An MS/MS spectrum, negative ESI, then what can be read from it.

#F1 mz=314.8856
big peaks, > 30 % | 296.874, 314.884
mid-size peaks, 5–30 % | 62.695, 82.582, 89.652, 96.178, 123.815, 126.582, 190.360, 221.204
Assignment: Reads as inorganic or metal-containing ion. This scan alone may not settle the call. RT 1052 s. CE 35.

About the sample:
Organism: Mus musculus
Mass spectrometer: Thermo Q Exactive Orbitrap
Material: fetal heart
Treatment: 13C-glucose infusion of dam for 3 hours
Time: embryonic day 12
Genotype: Akita diabetic dam
Health: diabetic pregnancy (hyperglycemic)
Title: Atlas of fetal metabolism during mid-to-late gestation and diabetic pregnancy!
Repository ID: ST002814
